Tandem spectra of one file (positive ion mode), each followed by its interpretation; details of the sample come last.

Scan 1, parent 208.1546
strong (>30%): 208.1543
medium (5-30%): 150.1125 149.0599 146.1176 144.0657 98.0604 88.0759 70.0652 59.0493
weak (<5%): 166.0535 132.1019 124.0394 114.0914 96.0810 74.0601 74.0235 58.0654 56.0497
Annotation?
Composition C9H22NO4+; not identified further. This scan alone may not settle the call. Estimated probability 0.91. Elutes at 1.6 min.
Annotated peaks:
- 208.1543 = C9H22NO4+ (precursor)
- 150.1125 = C6H16NO3+
- 146.1176 = C7H16NO2+
- 132.1019 = C6H14NO2+
- 114.0914 = C6H12NO+
- 98.0604 = C5H8NO+
- 96.0810 = C6H10N+
- 88.0759 = C4H10NO+
- 74.0601 = C3H8NO+
- 74.0235 = C2H4NO2+
- 70.0652 = C4H8N+
- 59.0493 = C3H7O+
- 58.0654 = C3H8N+
- 56.0497 = C3H6N+

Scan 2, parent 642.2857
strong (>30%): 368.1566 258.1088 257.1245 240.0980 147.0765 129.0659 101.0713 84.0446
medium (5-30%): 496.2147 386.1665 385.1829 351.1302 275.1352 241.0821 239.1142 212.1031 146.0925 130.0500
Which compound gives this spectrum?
Small ions: 147.0765 C5H11N2O3+, 130.0500 C5H8NO3+, 129.0659 C5H9N2O2+, 101.0713 C4H9N2O+, 84.0446 C4H6NO+. Often a marker: 84.0446 (glutamate or glutamine fragment); isomers are possible. Formula candidates: C24H44N5O15+ (score 0.35, explains 100%); C33H44N3O8S+ (score 0.12, explains 100%). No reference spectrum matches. Elutes at 2.1 min.

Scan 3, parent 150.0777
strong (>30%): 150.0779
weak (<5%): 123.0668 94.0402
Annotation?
Tentatively CNc1ncnc2nc[nH]c12 (C6H7N5, [M+H]+). Estimated probability 0.57. Elutes at 2.4 min.
Structure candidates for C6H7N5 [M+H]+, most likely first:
- CNc1ncnc2nc[nH]c12: 0.57
- 3-methyladenine, Cn1cnc(N)c2ncnc1-2: 0.08
- not listed: 0.35
Annotated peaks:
- 150.0779 = C6H8N5+ (precursor)
- 123.0668 = C5H7N4+
- 94.0402 = C4H4N3+

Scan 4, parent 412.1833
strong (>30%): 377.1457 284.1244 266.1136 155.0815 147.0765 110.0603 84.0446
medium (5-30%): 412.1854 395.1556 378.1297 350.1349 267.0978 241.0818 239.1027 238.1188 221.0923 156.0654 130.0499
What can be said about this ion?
Precursor loses NH3 to 395.1556, H2O + NH3 to 377.1457. Small ions: 147.0765 C5H11N2O3+, 130.0499 C5H8NO3+, 84.0446 C4H6NO+. Often a marker: 84.0446 (glutamate or glutamine fragment); isomers are possible. Formula candidates: C17H26N5O7+ (score 0.40, explains 95%). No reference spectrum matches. Elutes at 2.4 min.

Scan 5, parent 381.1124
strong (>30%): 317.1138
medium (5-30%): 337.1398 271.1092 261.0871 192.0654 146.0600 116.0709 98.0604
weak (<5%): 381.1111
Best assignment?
Formula candidates: C17H21N2O6S+ (score 0.82, explains 85%). The first would be C17H20N2O6S as [M+H]+. If C17H21N2O6S+: fragments: 337.1398 C16H21N2O6+, 317.1138 C16H17N2O5+, 271.1092 C15H15N2O3+, 261.0871 C13H13N2O4+, 192.0654 C10H10NO3+, 146.0600 C9H8NO+, 116.0709 C5H10NO2+, 98.0604 C5H8NO+. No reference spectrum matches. Elutes at 3.0 min.

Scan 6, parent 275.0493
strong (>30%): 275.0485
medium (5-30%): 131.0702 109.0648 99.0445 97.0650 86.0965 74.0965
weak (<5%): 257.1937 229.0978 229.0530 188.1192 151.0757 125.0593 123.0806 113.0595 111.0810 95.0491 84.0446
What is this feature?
Tentative composition C13H11N2O3S+. This scan alone may not settle the call. Elutes at 3.0 min.

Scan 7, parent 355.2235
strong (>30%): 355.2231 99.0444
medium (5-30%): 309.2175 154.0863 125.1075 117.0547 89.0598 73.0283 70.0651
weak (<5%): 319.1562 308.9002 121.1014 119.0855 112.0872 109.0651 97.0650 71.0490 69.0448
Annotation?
C18H31N2O5+; most likely C18H30N2O5 as [M+H]+. No structure assigned. Estimated probability 0.74. Elutes at 3.2 min.
Annotated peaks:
- 355.2231 = C18H31N2O5+ (precursor)
- 309.2175 = C17H29N2O3+
- 154.0863 = C8H12NO2+
- 125.1075 = C7H13N2+
- 121.1014 = C9H13+
- 119.0855 = C9H11+
- 117.0547 = C5H9O3+
- 109.0651 = C7H9O+
- 99.0444 = C5H7O2+
- 97.0650 = C6H9O+
- 73.0283 = C3H5O2+
- 71.0490 = C4H7O+
- 70.0651 = C4H8N+
- 69.0448 = C3H5N2+

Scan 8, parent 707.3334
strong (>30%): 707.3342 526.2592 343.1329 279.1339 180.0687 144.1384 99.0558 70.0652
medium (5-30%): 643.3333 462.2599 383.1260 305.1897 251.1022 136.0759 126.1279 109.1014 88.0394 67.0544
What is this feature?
Small ions: 126.1279 C8H16N+, 109.1014 C8H13+, 99.0558 C4H7N2O+, 88.0394 C3H6NO2+, 70.0652 C4H8N+, 67.0544 C5H7+. Often a marker: 70.0652 (proline immonium); isomers are possible. No confident formula. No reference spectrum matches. Elutes at 3.3 min.

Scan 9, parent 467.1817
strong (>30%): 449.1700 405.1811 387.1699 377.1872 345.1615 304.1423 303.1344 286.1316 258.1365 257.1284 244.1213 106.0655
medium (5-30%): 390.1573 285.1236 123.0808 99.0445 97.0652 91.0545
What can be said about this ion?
C25H27N2O7+; most likely C25H26N2O7 as [M+H]+. No structure assigned. Estimated probability 0.77. Elutes at 4.7 min.
Annotated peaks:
- 449.1700 = C25H25N2O6+
- 405.1811 = C24H25N2O4+
- 387.1699 = C24H23N2O3+
- 377.1872 = C23H25N2O3+
- 345.1615 = C22H21N2O2+
- 304.1423 = C16H20N2O4+•
- 303.1344 = C16H19N2O4+
- 286.1316 = C16H18N2O3+•
- 285.1236 = C16H17N2O3+
- 258.1365 = C15H18N2O2+•
- 257.1284 = C15H17N2O2+
- 244.1213 = C14H16N2O2+•
- 123.0808 = C8H11O+
- 106.0655 = C7H8N+
- 99.0445 = C5H7O2+
- 97.0652 = C6H9O+
- 91.0545 = C7H7+

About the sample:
Species named by the depositors: Cyanobacteria
Mass spectrometer: Q Exactive
Preparation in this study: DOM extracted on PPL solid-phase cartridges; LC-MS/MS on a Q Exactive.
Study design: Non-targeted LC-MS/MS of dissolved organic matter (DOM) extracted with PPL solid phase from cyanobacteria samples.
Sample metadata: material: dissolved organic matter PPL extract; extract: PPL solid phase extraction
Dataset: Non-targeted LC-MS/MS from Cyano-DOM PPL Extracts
